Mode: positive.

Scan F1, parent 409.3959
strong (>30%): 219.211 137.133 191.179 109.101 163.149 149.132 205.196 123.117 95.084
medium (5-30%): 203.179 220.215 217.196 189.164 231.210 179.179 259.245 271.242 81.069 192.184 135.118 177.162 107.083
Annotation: Low-mass fragments fit 163.149 C12H19+, 135.118 C10H15+. Retention time: 13.3 min.

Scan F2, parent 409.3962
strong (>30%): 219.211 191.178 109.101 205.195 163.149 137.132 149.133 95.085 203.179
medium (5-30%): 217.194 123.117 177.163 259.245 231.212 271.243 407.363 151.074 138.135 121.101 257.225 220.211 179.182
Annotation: Low-mass fragments fit 163.149 C12H19+, 149.133 C11H17+, 123.117 C9H15+. Retention time: 13.7 min.

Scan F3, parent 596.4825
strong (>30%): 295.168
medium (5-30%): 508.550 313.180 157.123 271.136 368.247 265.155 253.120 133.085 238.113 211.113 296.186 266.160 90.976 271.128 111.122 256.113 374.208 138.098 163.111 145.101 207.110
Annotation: Unknown. Retention time: 13.5 min.

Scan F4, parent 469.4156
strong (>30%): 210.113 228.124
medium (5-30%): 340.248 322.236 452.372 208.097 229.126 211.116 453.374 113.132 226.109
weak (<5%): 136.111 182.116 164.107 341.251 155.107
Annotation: Tentative formulas, best first: C31H53N2O+ 0.39. Low-mass fragments fit 113.132 C8H17+. Retention time: 13.5 min.

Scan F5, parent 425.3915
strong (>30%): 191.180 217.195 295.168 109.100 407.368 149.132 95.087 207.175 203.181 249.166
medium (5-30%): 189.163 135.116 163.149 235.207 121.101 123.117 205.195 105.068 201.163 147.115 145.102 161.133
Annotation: Low-mass fragments fit 163.149 C12H19+, 95.087 C7H11+. Retention time: 13.6 min.

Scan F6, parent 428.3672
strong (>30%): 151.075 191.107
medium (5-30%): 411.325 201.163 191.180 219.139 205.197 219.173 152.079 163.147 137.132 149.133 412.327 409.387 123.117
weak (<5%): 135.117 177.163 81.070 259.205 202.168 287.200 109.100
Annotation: Low-mass fragments fit 149.133 C11H17+, 123.117 C9H15+. Retention time: 13.7 min.

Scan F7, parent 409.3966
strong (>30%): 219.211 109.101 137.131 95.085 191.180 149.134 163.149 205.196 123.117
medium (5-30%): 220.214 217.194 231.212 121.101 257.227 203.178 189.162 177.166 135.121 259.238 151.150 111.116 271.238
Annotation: Low-mass fragments fit 163.149 C12H19+, 151.150 C11H19+, 149.134 C11H17+, 123.117 C9H15+, 111.116 C8H15+. Retention time: 13.3 min.

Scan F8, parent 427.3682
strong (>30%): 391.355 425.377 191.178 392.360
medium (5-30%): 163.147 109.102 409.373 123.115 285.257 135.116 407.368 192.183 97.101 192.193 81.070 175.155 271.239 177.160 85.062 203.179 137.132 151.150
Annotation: Low-mass fragments fit 109.102 C8H13+, 97.101 C7H13+. Retention time: 13.5 min.

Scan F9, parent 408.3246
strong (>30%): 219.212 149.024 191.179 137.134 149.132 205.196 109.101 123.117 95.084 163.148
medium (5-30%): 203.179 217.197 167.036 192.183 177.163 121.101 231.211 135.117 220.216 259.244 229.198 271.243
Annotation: Tentative formulas, best first: C21H47NO4P+ 0.50. If C21H47NO4P+: fragment formulas: 271.243 C20H31+, 259.244 C19H31+, 219.212 C16H27+, 205.196 C15H25+, 203.179 C15H23+, 191.179 C14H23+, 177.163 C13H21+, 163.148 C12H19+, 149.132 C11H17+, 137.134 C10H17+, 135.117 C10H15+, 123.117 C9H15+, 109.101 C8H13+, 95.084 C7H11+. Retention time: 13.4 min.

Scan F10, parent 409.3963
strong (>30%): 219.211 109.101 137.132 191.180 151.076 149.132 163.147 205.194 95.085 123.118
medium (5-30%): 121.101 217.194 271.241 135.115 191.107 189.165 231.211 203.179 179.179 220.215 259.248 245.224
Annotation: Low-mass fragments fit 123.118 C9H15+. Retention time: 13.7 min.

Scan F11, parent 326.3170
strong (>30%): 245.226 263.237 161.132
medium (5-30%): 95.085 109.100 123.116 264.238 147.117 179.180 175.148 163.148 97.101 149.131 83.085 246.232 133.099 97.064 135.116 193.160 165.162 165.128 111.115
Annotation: Tentative formulas, best first: C19H40N3O+ 0.21. Low-mass fragments fit 111.115 C8H15+, 97.101 C7H13+, 83.085 C6H11+. Retention time: 13.5 min.

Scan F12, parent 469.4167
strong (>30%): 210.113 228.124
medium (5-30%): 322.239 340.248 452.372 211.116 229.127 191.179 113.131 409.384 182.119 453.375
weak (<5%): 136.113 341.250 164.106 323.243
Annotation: Tentative formulas, best first: C31H53N2O+ 0.31. Low-mass fragments fit 113.131 C8H17+. Retention time: 13.4 min.

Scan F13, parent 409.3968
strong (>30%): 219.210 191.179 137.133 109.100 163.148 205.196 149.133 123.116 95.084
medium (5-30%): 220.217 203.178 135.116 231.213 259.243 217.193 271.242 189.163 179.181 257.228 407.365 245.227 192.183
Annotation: Low-mass fragments fit 163.148 C12H19+, 137.133 C10H17+. Retention time: 13.7 min.

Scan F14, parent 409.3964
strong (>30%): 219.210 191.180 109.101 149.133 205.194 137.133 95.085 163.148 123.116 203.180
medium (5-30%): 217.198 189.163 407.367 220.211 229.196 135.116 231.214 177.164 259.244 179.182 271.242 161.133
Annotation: Low-mass fragments fit 163.148 C12H19+, 137.133 C10H17+. Retention time: 13.7 min.

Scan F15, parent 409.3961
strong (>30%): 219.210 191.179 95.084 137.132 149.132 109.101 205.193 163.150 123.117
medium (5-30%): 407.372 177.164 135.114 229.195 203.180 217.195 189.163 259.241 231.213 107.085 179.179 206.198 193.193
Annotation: Low-mass fragments fit 163.150 C12H19+. Retention time: 13.7 min.

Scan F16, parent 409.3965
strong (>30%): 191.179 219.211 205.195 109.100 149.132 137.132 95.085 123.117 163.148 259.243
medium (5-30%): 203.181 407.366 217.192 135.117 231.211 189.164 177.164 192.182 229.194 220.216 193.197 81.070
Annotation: Low-mass fragments fit 123.117 C9H15+. Retention time: 13.7 min.

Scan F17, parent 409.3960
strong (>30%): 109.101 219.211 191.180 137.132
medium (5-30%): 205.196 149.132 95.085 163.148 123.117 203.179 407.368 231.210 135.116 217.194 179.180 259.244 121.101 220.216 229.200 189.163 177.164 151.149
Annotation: Low-mass fragments fit 151.149 C11H19+, 123.117 C9H15+. Retention time: 13.2 min.

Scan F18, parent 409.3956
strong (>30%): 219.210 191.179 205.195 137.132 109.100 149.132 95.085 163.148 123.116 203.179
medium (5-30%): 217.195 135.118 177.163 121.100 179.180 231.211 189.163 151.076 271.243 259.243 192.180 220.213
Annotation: Low-mass fragments fit 135.118 C10H15+. Retention time: 13.7 min.

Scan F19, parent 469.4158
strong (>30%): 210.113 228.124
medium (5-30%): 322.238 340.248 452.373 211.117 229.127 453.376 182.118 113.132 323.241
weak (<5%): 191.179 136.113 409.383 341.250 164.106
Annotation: Tentative formulas, best first: C31H53N2O+ 0.33. Low-mass fragments fit 113.132 C8H17+. Retention time: 13.4 min.

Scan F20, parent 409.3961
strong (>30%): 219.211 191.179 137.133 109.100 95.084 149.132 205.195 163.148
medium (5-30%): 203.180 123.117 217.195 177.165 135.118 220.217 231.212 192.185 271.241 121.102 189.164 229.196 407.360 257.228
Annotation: Low-mass fragments fit 137.133 C10H17+, 135.118 C10H15+, 123.117 C9H15+. Retention time: 13.6 min.

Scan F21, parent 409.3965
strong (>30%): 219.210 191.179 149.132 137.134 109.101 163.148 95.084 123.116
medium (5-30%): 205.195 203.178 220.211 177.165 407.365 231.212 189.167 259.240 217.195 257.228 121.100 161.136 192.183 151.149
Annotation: Low-mass fragments fit 163.148 C12H19+, 151.149 C11H19+, 137.134 C10H17+. Retention time: 13.6 min.

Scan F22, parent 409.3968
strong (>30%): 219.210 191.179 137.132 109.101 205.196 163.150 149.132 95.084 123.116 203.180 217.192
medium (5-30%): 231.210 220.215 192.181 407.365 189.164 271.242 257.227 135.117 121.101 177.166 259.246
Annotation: Low-mass fragments fit 135.117 C10H15+. Retention time: 13.7 min.

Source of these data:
Source given for the study: eudicotyledons
MS platform: Maxis II q-TOF
Preparation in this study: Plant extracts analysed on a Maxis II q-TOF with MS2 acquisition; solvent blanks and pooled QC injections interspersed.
Project: Various plant parts
Repository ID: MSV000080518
